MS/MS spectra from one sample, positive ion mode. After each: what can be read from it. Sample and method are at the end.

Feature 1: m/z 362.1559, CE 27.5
205.1224:100[C13H17O2+] 57.0708:23[C4H9+] 177.0911:20[C11H13O2+] 177.1273:16[C12H17O+] 162.0676:9 131.0493:8[C9H7O+] 187.1118:6[C13H15O+] 121.0649:5[C8H9O+] 162.1040:4
ID: Tentative composition C20H22F2NO3+.

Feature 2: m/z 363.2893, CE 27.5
363.2895:100[C23H39O3+ precursor] 123.0807:68[C8H11O+] 81.0707:15[C6H9+] 179.1429:13[C12H19O+] 69.0707:12[C5H9+] 95.0861:12[C7H11+] 307.2264:11[C19H31O3+ loss of C4H8] 67.0551:10[C5H7+] 109.0653:9[C7H9O+] 107.0864:8[C8H11+] 55.0552:7[C4H7+] 331.2636:7[C22H35O2+ loss of CH4O] 93.0704:6[C7H9+] 135.0805:6[C9H11O+]
ID: [M+H]+ of C23H38O3; a weak lead is methyl 11-(3,4-dimethyl-5-pentylfuran-2-yl)undec-10-enoate, CCCCCc1oc(C=CCCCCCCCCC(=O)OC)c(C)c1C or something close to it. Likely class: Fatty Acyls.
Candidates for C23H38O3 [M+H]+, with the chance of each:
methyl 11-(3,4-dimethyl-5-pentylfuran-2-yl)undec-10-enoate, CCCCCc1oc(C=CCCCCCCCCC(=O)OC)c(C)c1C, p=0.54
not listed, p=0.46

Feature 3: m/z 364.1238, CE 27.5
116.0709:100[C5H10NO2+] 98.0605:11[C5H8NO+] 85.0291:6[C4H5O2+] 81.0342:6[C5H5O+] 127.0391:6[C6H7O3+] 158.0812:5[C7H12NO3+] 69.0343:5[C4H5O+] 109.0288:5[C6H5O2+] 70.0659:4[C4H8N+] 55.0187:4
ID: Likely formula C14H21NO10 ([M+H]+, ion C14H22NO10+).

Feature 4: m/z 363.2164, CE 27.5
176.1434:100 119.0858:76[C9H11+] 146.0600:47 118.0654:34 159.0805:34[C11H11O+] 188.0706:30 363.2122:27 55.0551:23[C4H7+] 91.0548:22[C7H7+] 79.0549:19[C6H7+] 67.0551:17[C5H7+] 97.1018:16[C7H13+] 271.1692:16[C18H23O2+ loss of C3H8O3] 117.0701:15[C9H9+]
ID: Ion formula C21H31O5+; adduct and structure open.

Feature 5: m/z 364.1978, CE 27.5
136.0618:100[C5H6N5+] 364.1976:30[C17H26N5O4+ precursor] 81.0342:4
ID: Tentative composition C17H26N5O4+.

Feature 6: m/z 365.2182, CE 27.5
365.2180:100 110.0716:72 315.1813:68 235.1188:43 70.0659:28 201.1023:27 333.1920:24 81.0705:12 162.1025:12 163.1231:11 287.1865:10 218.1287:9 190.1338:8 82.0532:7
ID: Losses from the precursor: CH4O to 333.1920. Tentative formulas, best first: C18H29N4O4+ (76% of fragment height). If right, neutral C18H28N4O4, [M+H]+. Assuming C18H29N4O4+: fragment formulas: 333.1920 C17H25N4O3+, 315.1813 C17H23N4O2+, 287.1865 C16H23N4O+, 235.1188 C11H15N4O2+, 218.1287 C12H16N3O+, 201.1023 C12H13N2O+, 190.1338 C11H16N3+, 163.1231 C10H15N2+, 162.1025 C9H12N3+, 110.0716 C5H8N3+, 81.0705 C6H9+, 70.0659 C4H8N+.

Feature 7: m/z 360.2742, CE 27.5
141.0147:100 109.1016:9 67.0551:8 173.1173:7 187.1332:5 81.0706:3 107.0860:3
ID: Likely formula C19H34O5 ([M+NH4]+, ion C19H38NO5+). Much of the strong signal is not assigned to this ion.

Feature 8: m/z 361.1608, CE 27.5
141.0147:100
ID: Tentative formulas, best first: C15H25N2O8+ (79% of fragment height). If right, neutral C15H24N2O8, [M+H]+.

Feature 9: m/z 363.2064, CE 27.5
176.1434:100[C12H18N+] 146.0601:46[C9H8NO+] 118.0654:32[C8H8N+] 188.0707:30[C11H10NO2+] 363.2070:14[C23H27N2O2+ precursor] 144.0808:10[C10H10N+] 119.0858:7[C9H11+] 249.1679:5 117.0703:4 55.0551:4 170.0600:4 91.0548:3 159.0805:3 177.1473:3
ID: Tentative composition C23H27N2O2+.

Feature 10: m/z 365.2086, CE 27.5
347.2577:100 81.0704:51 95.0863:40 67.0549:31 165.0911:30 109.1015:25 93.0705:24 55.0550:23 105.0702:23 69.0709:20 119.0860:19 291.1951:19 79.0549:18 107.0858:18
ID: Small ions: 119.0860 C9H11+, 109.1015 C8H13+, 107.0858 C8H11+, 105.0702 C8H9+, 93.0705 C7H9+, 81.0704 C6H9+.

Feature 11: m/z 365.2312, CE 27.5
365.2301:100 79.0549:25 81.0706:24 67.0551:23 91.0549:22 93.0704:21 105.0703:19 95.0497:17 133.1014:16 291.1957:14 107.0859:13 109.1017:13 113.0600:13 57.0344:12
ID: Small ions: 133.1014 C10H13+, 113.0600 C6H9O2+, 109.1017 C8H13+, 107.0859 C8H11+, 105.0703 C8H9+, 95.0497 C6H7O+, 93.0704 C7H9+, 91.0549 C7H7+. Often a marker: 91.0549 (benzyl or tropylium); isomers are possible.

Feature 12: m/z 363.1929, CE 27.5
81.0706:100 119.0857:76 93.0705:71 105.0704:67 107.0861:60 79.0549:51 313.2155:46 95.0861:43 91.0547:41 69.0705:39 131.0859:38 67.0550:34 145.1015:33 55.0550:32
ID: Small ions: 145.1015 C11H13+, 131.0859 C10H11+, 119.0857 C9H11+, 107.0861 C8H11+, 105.0704 C8H9+, 95.0861 C7H11+, 93.0705 C7H9+, 91.0547 C7H7+. Often a marker: 91.0547 (benzyl or tropylium); isomers are possible.

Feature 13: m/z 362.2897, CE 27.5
141.0147:100 142.0183:44 81.0705:32[C6H9+] 132.1021:30[C6H14NO2+] 71.0500:28[C4H7O+] 241.0861:27 67.0550:25[C5H7+] 72.0815:23[C4H10N+] 155.1433:20[C10H19O+] 70.0658:19[C4H8N+] 88.0764:18[C4H10NO+] 161.0597:17 173.1172:16[C9H17O3+] 91.0549:16[C7H7+]
ID: Tentative composition C19H40NO5+.

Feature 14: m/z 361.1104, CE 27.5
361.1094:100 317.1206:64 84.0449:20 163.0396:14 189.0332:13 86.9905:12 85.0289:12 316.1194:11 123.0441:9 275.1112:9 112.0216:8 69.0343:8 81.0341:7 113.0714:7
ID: Losses from the precursor: CO2 to 317.1206, C3H2O3 to 275.1112. Small ions: 123.0441 C7H7O2+, 113.0714 C5H9N2O+, 85.0289 C4H5O2+, 84.0449 C4H6NO+, 81.0341 C5H5O+. Often a marker: 84.0449 (glutamate or glutamine fragment); isomers are possible.

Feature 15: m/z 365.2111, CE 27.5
241.0858:100[C15H13O3+] 195.0804:7[C14H11O+] 107.0495:7[C7H7O+] 242.0892:4 81.0706:4
ID: Likely formula C24H28O3 ([M+H]+, ion C24H29O3+).
Candidates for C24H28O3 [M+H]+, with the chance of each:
CC(C)=CCCC(C)=CCc1c(O)cc(C=Cc2ccc(O)cc2)cc1O, p=0.42
CC(C)=CCCC(C)=CCc1cc(C=Cc2cc(O)cc(O)c2)ccc1O, p=0.05
CC(C)=CCCC(C)=CCc1c(O)cc(O)cc1C=Cc1ccc(O)cc1, p=0.04
not listed, p=0.49

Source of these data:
Study organism: Artocarpus heterophyllus
Mass spectrometer: Q Exactive
Title: Reference metabolome of Artocarpus heterophyllus, several tissues, redundant spectra removed
